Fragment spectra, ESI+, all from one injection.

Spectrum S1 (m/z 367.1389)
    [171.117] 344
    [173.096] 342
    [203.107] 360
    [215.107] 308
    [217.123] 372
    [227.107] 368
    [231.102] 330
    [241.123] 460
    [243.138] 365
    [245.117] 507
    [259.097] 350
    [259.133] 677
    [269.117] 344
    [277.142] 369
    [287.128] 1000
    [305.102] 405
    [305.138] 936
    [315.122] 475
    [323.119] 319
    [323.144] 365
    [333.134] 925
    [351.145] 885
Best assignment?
Small ions: 171.117 C13H15+. No confident formula. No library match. It comes off at 4.5 min.

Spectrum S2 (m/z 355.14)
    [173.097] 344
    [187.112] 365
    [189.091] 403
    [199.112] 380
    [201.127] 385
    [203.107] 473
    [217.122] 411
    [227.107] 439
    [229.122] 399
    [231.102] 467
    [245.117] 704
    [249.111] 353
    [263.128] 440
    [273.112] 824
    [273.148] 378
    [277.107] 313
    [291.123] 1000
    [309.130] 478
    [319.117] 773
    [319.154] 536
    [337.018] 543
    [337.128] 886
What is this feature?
No confident formula. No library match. It comes off at 4.5 min.

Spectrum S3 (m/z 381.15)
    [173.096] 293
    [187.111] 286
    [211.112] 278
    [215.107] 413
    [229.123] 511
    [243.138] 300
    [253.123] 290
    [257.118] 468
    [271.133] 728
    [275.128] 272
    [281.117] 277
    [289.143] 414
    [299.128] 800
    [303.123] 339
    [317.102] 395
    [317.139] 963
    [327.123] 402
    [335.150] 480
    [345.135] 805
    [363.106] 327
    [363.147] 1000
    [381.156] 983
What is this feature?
Reads as calcium adduct ion (CaC14H31NO6S+). It comes off at 4.5 min.

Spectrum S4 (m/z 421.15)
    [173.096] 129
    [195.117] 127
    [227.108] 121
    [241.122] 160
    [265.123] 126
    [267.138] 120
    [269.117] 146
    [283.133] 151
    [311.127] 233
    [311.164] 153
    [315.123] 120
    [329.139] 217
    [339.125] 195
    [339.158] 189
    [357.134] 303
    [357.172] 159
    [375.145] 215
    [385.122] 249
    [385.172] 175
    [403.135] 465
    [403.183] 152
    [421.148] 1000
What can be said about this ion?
No confident formula. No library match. It comes off at 4.6 min.

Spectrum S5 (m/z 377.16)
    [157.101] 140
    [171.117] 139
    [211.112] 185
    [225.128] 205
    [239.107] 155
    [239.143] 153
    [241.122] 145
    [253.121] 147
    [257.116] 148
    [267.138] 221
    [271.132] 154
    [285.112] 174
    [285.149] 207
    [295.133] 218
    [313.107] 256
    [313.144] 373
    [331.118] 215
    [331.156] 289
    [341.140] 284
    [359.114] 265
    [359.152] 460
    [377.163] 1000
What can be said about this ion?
Small ions: 171.117 C13H15+. No confident formula. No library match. It comes off at 4.4 min.

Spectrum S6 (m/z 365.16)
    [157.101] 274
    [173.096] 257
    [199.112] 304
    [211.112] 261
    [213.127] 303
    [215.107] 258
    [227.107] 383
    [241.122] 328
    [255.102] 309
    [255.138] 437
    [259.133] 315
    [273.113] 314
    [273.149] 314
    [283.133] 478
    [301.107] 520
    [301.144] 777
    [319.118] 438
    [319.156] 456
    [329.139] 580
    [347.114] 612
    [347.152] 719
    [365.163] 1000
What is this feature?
Small ions: 157.101 C12H13+. No confident formula. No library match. It comes off at 4.4 min.

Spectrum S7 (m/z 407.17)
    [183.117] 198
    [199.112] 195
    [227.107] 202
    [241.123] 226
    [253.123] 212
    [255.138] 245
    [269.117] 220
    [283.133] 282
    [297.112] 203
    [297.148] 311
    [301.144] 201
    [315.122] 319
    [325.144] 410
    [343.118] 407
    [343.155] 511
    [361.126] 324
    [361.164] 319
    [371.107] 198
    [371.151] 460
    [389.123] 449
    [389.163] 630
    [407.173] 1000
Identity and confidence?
No confident formula. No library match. It comes off at 4.6 min.

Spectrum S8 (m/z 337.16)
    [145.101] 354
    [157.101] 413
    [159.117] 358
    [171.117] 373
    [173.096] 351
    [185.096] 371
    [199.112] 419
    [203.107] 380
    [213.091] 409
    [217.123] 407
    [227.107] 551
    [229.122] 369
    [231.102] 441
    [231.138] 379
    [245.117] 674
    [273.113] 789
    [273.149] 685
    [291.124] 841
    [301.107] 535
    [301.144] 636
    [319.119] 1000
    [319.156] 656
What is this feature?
Reads as calcium adduct ion (CaC13H31NO4S+). It comes off at 4.4 min.

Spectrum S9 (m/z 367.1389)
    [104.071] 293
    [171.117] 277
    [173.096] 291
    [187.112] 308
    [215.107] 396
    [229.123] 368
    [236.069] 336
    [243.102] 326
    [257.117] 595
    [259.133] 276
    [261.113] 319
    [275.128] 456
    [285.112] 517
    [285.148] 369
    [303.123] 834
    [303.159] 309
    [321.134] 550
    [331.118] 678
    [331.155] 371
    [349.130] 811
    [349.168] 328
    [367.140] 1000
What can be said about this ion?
Small ions: 171.117 C13H15+, 104.071 C4H10NO2+. No confident formula. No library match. It comes off at 4.4 min.

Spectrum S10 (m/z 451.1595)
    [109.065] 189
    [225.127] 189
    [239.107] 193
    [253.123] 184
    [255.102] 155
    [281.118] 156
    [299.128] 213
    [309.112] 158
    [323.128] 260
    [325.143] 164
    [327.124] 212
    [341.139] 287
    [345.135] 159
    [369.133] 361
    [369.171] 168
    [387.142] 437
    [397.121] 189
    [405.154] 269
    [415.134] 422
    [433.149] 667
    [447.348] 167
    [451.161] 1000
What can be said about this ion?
Small ions: 109.065 C7H9O+. No confident formula. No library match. It comes off at 4.4 min.

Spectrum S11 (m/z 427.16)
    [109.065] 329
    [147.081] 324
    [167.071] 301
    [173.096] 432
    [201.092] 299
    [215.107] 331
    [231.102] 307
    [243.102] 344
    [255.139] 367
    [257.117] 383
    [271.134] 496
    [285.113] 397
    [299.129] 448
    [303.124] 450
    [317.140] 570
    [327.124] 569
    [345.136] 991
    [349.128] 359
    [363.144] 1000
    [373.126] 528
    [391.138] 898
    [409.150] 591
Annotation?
Small ions: 109.065 C7H9O+. No confident formula. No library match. It comes off at 4.5 min.

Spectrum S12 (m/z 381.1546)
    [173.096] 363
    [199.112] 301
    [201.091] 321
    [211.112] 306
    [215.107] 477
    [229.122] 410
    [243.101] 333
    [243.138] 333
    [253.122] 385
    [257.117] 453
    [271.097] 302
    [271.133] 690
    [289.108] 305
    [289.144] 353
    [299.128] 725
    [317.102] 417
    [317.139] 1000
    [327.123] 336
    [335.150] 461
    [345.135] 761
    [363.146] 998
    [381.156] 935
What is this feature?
No confident formula. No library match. It comes off at 4.4 min.

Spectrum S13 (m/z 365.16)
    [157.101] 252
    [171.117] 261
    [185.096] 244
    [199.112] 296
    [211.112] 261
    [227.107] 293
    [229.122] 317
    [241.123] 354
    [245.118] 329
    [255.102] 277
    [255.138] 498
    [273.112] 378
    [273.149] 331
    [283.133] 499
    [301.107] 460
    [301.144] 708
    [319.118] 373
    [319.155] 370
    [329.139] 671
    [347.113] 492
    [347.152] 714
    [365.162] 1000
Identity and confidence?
Small ions: 171.117 C13H15+, 157.101 C12H13+. No confident formula. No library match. It comes off at 4.5 min.

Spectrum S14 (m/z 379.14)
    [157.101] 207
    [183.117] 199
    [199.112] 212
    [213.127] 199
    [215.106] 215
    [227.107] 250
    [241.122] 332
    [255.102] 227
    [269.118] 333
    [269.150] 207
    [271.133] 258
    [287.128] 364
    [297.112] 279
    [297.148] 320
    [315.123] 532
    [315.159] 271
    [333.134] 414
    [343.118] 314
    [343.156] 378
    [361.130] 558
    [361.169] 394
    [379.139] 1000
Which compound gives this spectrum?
Small ions: 157.101 C12H13+. No confident formula. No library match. It comes off at 4.4 min.

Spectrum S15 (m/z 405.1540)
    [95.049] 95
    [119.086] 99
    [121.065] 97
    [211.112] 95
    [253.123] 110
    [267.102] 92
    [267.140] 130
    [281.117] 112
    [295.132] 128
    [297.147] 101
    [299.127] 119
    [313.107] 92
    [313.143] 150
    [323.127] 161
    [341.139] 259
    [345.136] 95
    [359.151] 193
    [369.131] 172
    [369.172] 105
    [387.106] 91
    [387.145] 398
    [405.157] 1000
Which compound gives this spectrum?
Small ions: 121.065 C8H9O+, 119.086 C9H11+, 95.049 C6H7O+. No confident formula. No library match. It comes off at 4.4 min.

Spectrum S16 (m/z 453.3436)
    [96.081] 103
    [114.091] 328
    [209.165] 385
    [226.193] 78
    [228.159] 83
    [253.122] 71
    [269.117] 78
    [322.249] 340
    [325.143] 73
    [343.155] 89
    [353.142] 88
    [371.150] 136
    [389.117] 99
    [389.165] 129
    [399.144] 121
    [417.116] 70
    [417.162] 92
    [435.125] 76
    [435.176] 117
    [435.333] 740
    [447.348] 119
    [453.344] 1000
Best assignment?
Small ions: 114.091 C6H12NO+, 96.081 C6H10N+. No confident formula. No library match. It comes off at 4.3 min.

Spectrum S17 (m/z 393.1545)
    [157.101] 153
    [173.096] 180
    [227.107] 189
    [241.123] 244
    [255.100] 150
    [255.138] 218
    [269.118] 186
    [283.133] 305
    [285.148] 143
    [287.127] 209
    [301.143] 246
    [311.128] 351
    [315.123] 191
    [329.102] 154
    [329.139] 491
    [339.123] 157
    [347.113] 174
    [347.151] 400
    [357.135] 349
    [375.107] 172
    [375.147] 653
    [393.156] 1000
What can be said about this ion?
Small ions: 157.101 C12H13+. No confident formula. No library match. It comes off at 4.4 min.

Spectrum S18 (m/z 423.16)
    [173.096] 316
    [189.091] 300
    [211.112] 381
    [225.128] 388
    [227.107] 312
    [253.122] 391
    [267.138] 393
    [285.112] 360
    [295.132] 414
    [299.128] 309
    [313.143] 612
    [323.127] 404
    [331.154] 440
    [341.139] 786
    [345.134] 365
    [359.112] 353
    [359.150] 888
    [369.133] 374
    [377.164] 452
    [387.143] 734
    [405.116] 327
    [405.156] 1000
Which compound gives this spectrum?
No confident formula. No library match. It comes off at 4.6 min.

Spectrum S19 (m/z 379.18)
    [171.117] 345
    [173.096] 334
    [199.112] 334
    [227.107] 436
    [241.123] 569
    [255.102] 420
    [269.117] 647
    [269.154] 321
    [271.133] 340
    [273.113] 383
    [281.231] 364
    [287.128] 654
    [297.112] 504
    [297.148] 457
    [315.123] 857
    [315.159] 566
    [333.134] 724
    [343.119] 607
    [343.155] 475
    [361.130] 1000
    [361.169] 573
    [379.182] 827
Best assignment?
Small ions: 171.117 C13H15+. No confident formula. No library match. It comes off at 4.4 min.

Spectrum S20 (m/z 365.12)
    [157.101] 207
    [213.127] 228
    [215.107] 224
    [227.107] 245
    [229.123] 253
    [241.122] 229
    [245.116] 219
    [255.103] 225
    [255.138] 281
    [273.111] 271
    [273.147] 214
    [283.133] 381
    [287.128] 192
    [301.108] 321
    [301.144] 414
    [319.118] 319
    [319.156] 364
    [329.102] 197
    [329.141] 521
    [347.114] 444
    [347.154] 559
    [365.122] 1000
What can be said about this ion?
Reads as calcium adduct ion (CaC16H25N2O3S+). It comes off at 4.4 min.

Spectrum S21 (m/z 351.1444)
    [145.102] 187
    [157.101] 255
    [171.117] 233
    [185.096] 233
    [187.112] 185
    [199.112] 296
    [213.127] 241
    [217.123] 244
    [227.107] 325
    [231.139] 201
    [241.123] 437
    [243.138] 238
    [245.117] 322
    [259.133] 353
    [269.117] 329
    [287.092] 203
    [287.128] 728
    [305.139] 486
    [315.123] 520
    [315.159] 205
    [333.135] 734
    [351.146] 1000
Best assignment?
Small ions: 171.117 C13H15+, 157.101 C12H13+, 145.102 C11H13+. No confident formula. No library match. It comes off at 4.5 min.

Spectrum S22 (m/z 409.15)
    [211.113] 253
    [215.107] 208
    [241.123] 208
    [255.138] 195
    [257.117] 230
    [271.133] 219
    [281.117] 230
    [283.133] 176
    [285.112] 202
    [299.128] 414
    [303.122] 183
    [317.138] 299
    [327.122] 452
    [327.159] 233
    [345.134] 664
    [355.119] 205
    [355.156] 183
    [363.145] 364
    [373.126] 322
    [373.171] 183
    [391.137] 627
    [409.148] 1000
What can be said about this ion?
No confident formula. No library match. It comes off at 4.5 min.

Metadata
Source given for the study: environmental samples
MS platform: Q Exactive
Study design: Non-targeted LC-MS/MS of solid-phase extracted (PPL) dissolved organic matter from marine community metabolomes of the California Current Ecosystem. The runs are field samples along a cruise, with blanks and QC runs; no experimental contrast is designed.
Sample: method: C18 reverse phase, positive ESI, Q Exactive; latitude and longitude as deposited: 34.85 N, 121.52 W; extract: PPL solid-phase extraction, methanol elution; material: seawater dissolved organic matter
Study: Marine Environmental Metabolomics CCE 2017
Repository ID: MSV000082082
